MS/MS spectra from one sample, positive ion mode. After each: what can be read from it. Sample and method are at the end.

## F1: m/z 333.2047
81.0701 8 C6H9+
93.0700 9 C7H9+
95.0854 6 C7H11+
99.0439 4 C5H7O2+
107.0853 8 C8H11+
109.0648 4 C7H9O+
109.1011 6 C8H13+
119.0857 6 C9H11+
121.0646 4 C8H9O+
121.1010 5 C9H13+
123.0439 4 C7H7O2+
123.0802 4 C8H11O+
131.0856 4 C10H11+
133.1008 7 C10H13+
135.1168 4 C10H15+
145.1010 7 C11H13+
157.1010 4 C12H13+
159.1169 5 C12H15+
163.1120 4 C11H15O+
205.1219 4 C13H17O2+
315.1947 7
333.2037 100 precursor
-> Ion formula probably C18H30NaO4+. RT = 4.9 min

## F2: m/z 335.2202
81.0700 61 C6H9+
93.0697 64 C7H9+
95.0856 70 C7H11+
105.0700 38 C8H9+
107.0855 72 C8H11+
109.1012 35 C8H13+
119.0857 46 C9H11+
121.1010 48 C9H13+
123.0802 29 C8H11O+
133.1014 37 C10H13+
135.0802 28 C9H11O+
145.1014 33 C11H13+
157.1013 42 C12H13+
159.1164 36 C12H15+
169.1008 32 C13H13+
199.1475 28 C15H19+
209.1321 30
211.1483 100
227.1428 33
253.1587 52 C18H21O+ (loss of C2H10O3)
279.1752 42
317.2148 48
-> Ion formula C20H31O4+; adduct and structure open. RT = 4.9 min

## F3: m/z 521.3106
81.0700 24 C6H9+
93.0698 15 C7H9+
95.0854 38 C7H11+
107.0854 22 C8H11+
109.1011 28 C8H13+
119.0854 16 C9H11+
121.1010 26 C9H13+
126.0219 100
133.1012 19 C10H13+
135.1167 24 C10H15+
147.1167 21 C11H15+
149.1324 16 C11H17+
159.1166 24 C12H15+
161.1325 28 C12H17+
173.1320 14 C13H17+
175.1480 21 C13H19+
201.1638 29 C15H21+
215.1793 21 C16H23+
230.0806 14
247.1079 19
379.2996 20 C27H39O+
396.2983 16
-> Ion formula probably C29H45O8+. This spectrum alone may not be enough to confirm it. RT = 4.9 min

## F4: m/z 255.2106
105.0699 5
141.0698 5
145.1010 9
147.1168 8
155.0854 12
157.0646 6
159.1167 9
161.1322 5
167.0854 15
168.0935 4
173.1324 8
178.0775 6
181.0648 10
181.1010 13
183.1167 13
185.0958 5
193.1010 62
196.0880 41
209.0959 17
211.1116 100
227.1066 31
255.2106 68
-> Ion formula C19H27+; adduct and structure open. This scan alone may not settle the call. Much of the strong signal is not assigned to this ion. RT = 4.9 min

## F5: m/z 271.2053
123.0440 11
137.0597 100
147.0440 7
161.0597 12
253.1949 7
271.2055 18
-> Ion formula probably C19H27O+. Much of the strong signal is not assigned to this ion. RT = 4.9 min

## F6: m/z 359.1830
81.0700 7 C6H9+
93.0698 6 C7H9+
95.0855 7 C7H11+
105.0698 3 C8H9+
107.0855 6 C8H11+
109.0644 3 C7H9O+
109.1012 5 C8H13+
119.0855 4 C9H11+
121.1012 4 C9H13+
123.0803 3 C8H11O+
125.0961 4 C8H13O+
133.1010 3 C10H13+
135.0799 3 C9H11O+
135.1165 4 C10H15+
145.1010 4 C11H13+
147.1167 4 C11H15+
149.0961 4 C10H13O+
189.1264 5 C13H17O+
240.2319 8
341.1728 14 C19H26NaO4+ (loss of H2O)
341.2477 3
359.1824 100 precursor
-> Ion formula probably C19H28NaO5+. RT = 5.0 min

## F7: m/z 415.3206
69.0702 18 C5H9+
81.0701 35 C6H9+
93.0698 24 C7H9+
95.0855 32 C7H11+
97.1012 28 C7H13+
105.0695 19 C8H9+
107.0855 26 C8H11+
109.1011 29 C8H13+
119.0853 28 C9H11+
121.1012 20 C9H13+
133.1008 21 C10H13+
145.1013 20 C11H13+
147.1167 29 C11H15+
149.0963 31 C10H13O+
150.0995 17
159.1168 32 C12H15+
161.1328 21 C12H17+
213.1635 24 C16H21+
254.2021 22 C19H26+•
255.2105 65 C19H27+
397.3097 100 C27H41O2+ (loss of H2O)
415.3188 34 precursor
-> [M+H-2H2O]+ of C27H46O5; probably trihydroxycholestanoic acid, CC(CCCC(C)C1CCC2C3C(O)CC4CC(O)CCC4(C)C3CC(O)C12C)C(=O)O or a near isomer. RT = 5.0 min.
Ranked candidates for C27H46O5 [M+H-2H2O]+: trihydroxycholestanoic acid, CC(CCCC(C)C1CCC2C3C(O)CC4CC(O)CCC4(C)C3CC(O)C12C)C(=O)O: 20% | CC(CCCC(C)C1CC(O)C2C3C(O)CC4CC(O)CCC4(C)C3CCC12C)C(=O)O: 6% | CCC1C(O)C2C(CC(O)C3(C)C(C(C)CC(C)C(=O)O)CCC23)C2(C)CCC(O)CC12: 4% | none of these: 70%

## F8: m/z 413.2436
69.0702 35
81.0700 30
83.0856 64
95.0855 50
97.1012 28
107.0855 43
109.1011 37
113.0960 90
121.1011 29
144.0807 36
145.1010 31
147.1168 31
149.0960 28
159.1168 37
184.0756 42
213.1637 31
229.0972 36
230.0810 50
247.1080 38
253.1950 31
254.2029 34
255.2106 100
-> Formula candidates: C24H33N2O4+ (score 0.84, explains 100%). The first would be C24H32N2O4 as [M+H]+. If C24H33N2O4+: main product ions: 255.2106 C19H27+, 253.1950 C19H25+, 247.1080 C13H15N2O3+, 230.0810 C13H12NO3+, 229.0972 C13H13N2O2+, 213.1637 C16H21+, 184.0756 C12H10NO+, 159.1168 C12H15+, 149.0960 C10H13O+, 147.1168 C11H15+, 145.1010 C11H13+, 144.0807 C10H10N+, 121.1011 C9H13+, 113.0960 C7H13O+, 109.1011 C8H13+, 107.0855 C8H11+, 97.1012 C7H13+, 95.0855 C7H11+, 83.0856 C6H11+, 81.0700 C6H9+, 69.0702 C5H9+. RT = 5.0 min

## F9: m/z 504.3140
81.0700 35 C6H9+
95.0855 24 C7H11+
97.1011 23 C7H13+
105.0699 19 C8H9+
107.0854 19 C8H11+
109.1011 20 C8H13+
126.0219 100 C2H8NO3S+
131.0854 28 C10H11+
133.1010 20 C10H13+
145.1011 28 C11H13+
157.1012 23 C12H13+
159.1168 44 C12H15+
161.1324 27 C12H17+
185.1323 20 C14H17+
199.1479 31 C15H19+
213.1636 27 C16H21+
241.1949 17 C18H25+
250.1106 26 C10H20NO4S+
253.1950 26 C19H25+
255.2106 20 C19H27+
379.2992 43 C27H39O+
504.3138 45 precursor
-> Ion formula probably C29H46NO4S+. This ion alone may not settle the call. RT = 5.0 min

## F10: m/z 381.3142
69.0702 10 C5H9+
81.0700 20 C6H9+
93.0697 10 C7H9+
95.0855 17 C7H11+
105.0697 9 C8H9+
107.0855 14 C8H11+
109.1012 25 C8H13+
119.0854 10 C9H11+
121.1010 13 C9H13+
133.1011 10 C10H13+
135.1168 10 C10H15+
145.1009 16 C11H13+
147.1166 11 C11H15+
159.1169 18 C12H15+
161.1325 8 C12H17+
173.1325 10 C13H17+
213.1630 8 C16H21+
227.1795 10 C17H23+
241.1953 9 C18H25+
255.2106 20 C19H27+
363.3028 31
381.3148 100 precursor
-> Ion formula C27H41O+; adduct and structure open. RT = 5.1 min

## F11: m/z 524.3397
81.0700 30 C6H9+
93.0698 19 C7H9+
95.0855 39 C7H11+
97.1012 20 C7H13+
107.0856 31 C8H11+
109.1011 26 C8H13+
119.0855 17 C9H11+
121.1011 30 C9H13+
126.0219 100 C2H8NO3S+
133.1012 25 C10H13+
135.1168 33 C10H15+
147.1169 34 C11H15+
149.1326 34 C11H17+
159.1171 22 C12H15+
161.1324 38 C12H17+
175.1481 37 C13H19+
189.1637 21 C14H21+
201.1635 42 C15H21+
215.1796 38 C16H23+
250.1107 20 C10H20NO4S+
381.3148 39 C27H41O+
506.3295 70 C29H48NO4S+ (loss of H2O)
-> [M+H-H2O]+ of C29H51NO6S; a weak lead is 3alpha,7alpha-dihydroxy-5beta-cholestan-26-oyl taurine, CC(CCCC(C)C1CCC2C3C(O)CC4CC(O)CCC4(C)C3CCC12C)C(=O)NCCS(=O)(=O)O or something close to it. RT = 5.1 min.
Ranked candidates for C29H51NO6S [M+H-H2O]+: 3alpha,7alpha-dihydroxy-5beta-cholestan-26-oyl taurine, CC(CCCC(C)C1CCC2C3C(O)CC4CC(O)CCC4(C)C3CCC12C)C(=O)NCCS(=O)(=O)O: 41% | none of these: 59%

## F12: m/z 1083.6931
81.0700 6 C6H9+
95.0855 7 C7H11+
107.0854 5 C8H11+
109.1011 6 C8H13+
121.1012 6 C9H13+
126.0219 24 C2H8NO3S+
133.1010 4 C10H13+
135.1167 9 C10H15+
147.1167 9 C11H15+
149.1324 7 C11H17+
161.1324 11 C12H17+
163.1482 5 C12H19+
175.1481 12 C13H19+
189.1638 6 C14H21+
201.1635 19 C15H21+
203.1795 5 C15H23+
215.1795 16 C16H23+
243.2107 6 C18H27+
250.1106 6 C10H20NO4S+
356.1898 4 C18H30NO4S+
381.3152 13 C27H41O+
506.3295 100 C29H48NO4S+
-> Ion formula probably C58H103N2O12S2+. This ion alone may not settle the call. RT = 5.1 min

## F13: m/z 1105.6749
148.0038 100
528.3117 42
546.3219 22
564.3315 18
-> Ion formula probably C58H102N2NaO12S2+. This ion alone may not settle the call. RT = 5.1 min

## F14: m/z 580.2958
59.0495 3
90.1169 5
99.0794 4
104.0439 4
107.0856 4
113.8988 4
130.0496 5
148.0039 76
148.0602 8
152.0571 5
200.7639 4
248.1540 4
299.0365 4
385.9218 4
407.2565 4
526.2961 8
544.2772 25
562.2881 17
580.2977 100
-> By mass alone: 148.0602 C5H10NO4+, 130.0496 C5H8NO3+, 107.0856 C8H11+. RT = 5.1 min

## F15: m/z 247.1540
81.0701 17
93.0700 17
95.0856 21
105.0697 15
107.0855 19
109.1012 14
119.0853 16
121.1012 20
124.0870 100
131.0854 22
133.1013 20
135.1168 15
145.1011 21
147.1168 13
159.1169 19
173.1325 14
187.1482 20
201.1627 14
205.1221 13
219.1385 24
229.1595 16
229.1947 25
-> Ion formula C12H23O5+; adduct and structure open. This scan alone may not settle the call. RT = 5.1 min

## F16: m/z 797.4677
85.0286 24 C4H5O2+
91.0388 19 C3H7O3+
95.0855 40 C7H11+
97.0284 18 C5H5O2+
109.1011 50 C8H13+
133.1011 24 C10H13+
141.0182 100 C6H5O4+
145.0495 21 C6H9O4+
149.1326 27 C11H17+
159.0289 22 C6H7O5+
161.1325 25 C12H17+
163.0599 24 C6H11O5+
163.1483 22 C12H19+
175.1478 19 C13H19+
177.1630 21 C13H21+
189.1631 36 C14H21+
201.1632 26 C15H21+
203.1790 48 C15H23+
215.1796 19 C16H23+
229.1954 19 C17H25+
423.3625 64 C30H47O+
441.3723 47 C30H49O2+
-> [M+H]+ of C42H68O14; a weak lead is Soyasaponin III, CC1(C)CC(O)C2(C)CCC3(C)C(=CCC4C5(C)CCC(OC6OC(C(=O)O)C(O)C(O)C6OC6OC(CO)C(O)C(O)C6O)C(C)(CO)C5CCC43C)C2C1 or something close to it. RT = 5.1 min.
Ranked candidates for C42H68O14 [M+H]+: Soyasaponin III, CC1(C)CC(O)C2(C)CCC3(C)C(=CCC4C5(C)CCC(OC6OC(C(=O)O)C(O)C(O)C6OC6OC(CO)C(O)C(O)C6O)C(C)(CO)C5CCC43C)C2C1: 29% | none of these: 71%

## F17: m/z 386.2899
55.0548 6 C4H7+
60.0812 17 C3H10N+
67.0545 10 C5H7+
69.0700 5 C5H9+
81.0700 18 C6H9+
83.0856 21 C6H11+
85.0285 17 C4H5O2+
93.0697 2
95.0855 64 C7H11+
97.1012 5 C7H13+
107.0853 3
109.1011 56 C8H13+
119.0855 2
123.1167 10 C9H15+
135.1166 3 C10H15+
144.1018 5 C7H14NO2+
145.0493 4 C6H9O4+
149.1324 2
165.1637 21 C12H21+
183.1744 25 C12H23O+
327.2168 6 C18H31O5+ (loss of C3H9N)
386.2895 100 precursor
-> C21H40NO5+; most likely C21H39NO5 as [M+H]+. No structure assigned. RT = 5.2 min

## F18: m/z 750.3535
79.0545 13 C6H7+
83.0492 17 C5H7O+
91.0541 23 C7H7+
93.0698 21 C7H9+
95.0491 81 C6H7O+
105.0699 15 C8H9+
117.0700 18 C9H9+
129.0697 23 C10H9+
131.0858 21 C10H11+
141.0698 12 C11H9+
143.0856 14 C11H11+
145.1014 12 C11H13+
155.0848 13 C12H11+
167.0854 19 C13H11+
169.1010 21 C13H13+
193.1009 14 C15H13+
195.1168 50 C15H15+
211.1480 35 C16H19+
235.1485 17 C18H19+
253.1586 100 C18H21O+
313.1795 68 C20H25O3+
373.1995 14
-> C34H56NO17+; most likely C34H52O17 as [M+NH4]+. No structure assigned. RT = 5.3 min

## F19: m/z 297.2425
67.0546 50 C5H7+
69.0702 31 C5H9+
79.0545 23 C6H7+
81.0700 91 C6H9+
83.0856 26 C6H11+
93.0699 43 C7H9+
95.0855 93 C7H11+
107.0855 32 C8H11+
109.1011 64 C8H13+
119.0855 47 C9H11+
121.1011 48 C9H13+
123.1168 26 C9H15+
133.1012 22 C10H13+
135.1168 36 C10H15+
145.1010 19 C11H13+
147.1167 21 C11H15+
161.1325 23 C12H17+
243.2111 19 C18H27+ (loss of 3 H2O)
261.2216 36 C18H29O+ (loss of 2 H2O)
267.0290 21
279.2334 100
282.0524 59
-> Ion formula C18H33O3+; adduct and structure open. RT = 5.4 min

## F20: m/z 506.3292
81.0700 38 C6H9+
95.0855 50 C7H11+
97.1011 27 C7H13+
107.0855 32 C8H11+
109.1011 32 C8H13+
119.0854 23 C9H11+
121.1011 34 C9H13+
126.0219 100 C2H8NO3S+
133.1011 27 C10H13+
135.1167 38 C10H15+
147.1168 42 C11H15+
149.1325 32 C11H17+
159.1168 25 C12H15+
161.1322 53 C12H17+
175.1480 43 C13H19+
189.1638 23 C14H21+
201.1635 53 C15H21+
203.1794 21 C15H23+
215.1794 47 C16H23+
250.1107 21 C10H20NO4S+
381.3145 45 C27H41O+
506.3293 79 precursor
-> [M+H-2H2O]+ of C29H51NO6S; a weak lead is 3alpha,7alpha-dihydroxy-5beta-cholestan-26-oyl taurine, CC(CCCC(C)C1CCC2C3C(O)CC4CC(O)CCC4(C)C3CCC12C)C(=O)NCCS(=O)(=O)O or something close to it. RT = 5.4 min.
Ranked candidates for C29H51NO6S [M+H-2H2O]+: 3alpha,7alpha-dihydroxy-5beta-cholestan-26-oyl taurine, CC(CCCC(C)C1CCC2C3C(O)CC4CC(O)CCC4(C)C3CCC12C)C(=O)NCCS(=O)(=O)O: 39% | none of these: 61%

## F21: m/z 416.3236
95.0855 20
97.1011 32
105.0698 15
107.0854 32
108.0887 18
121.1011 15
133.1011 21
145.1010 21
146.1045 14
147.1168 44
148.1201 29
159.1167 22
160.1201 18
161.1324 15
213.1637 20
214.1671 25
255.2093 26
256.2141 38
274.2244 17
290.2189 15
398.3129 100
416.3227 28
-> Ion formula C27H43O3+; adduct and structure open. What was isolated is the M+1 isotope of that ion. RT = 5.4 min

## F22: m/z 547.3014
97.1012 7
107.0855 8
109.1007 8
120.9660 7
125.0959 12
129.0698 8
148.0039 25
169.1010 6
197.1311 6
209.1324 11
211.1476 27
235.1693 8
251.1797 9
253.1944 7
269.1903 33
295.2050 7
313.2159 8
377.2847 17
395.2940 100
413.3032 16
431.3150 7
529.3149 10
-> By mass alone: 169.1010 C13H13+, 129.0698 C10H9+, 125.0959 C8H13O+, 109.1007 C8H13+, 107.0855 C8H11+, 97.1012 C7H13+. RT = 5.4 min

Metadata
Source given for the study: environmental samples
Instrument: Q Exactive
Method: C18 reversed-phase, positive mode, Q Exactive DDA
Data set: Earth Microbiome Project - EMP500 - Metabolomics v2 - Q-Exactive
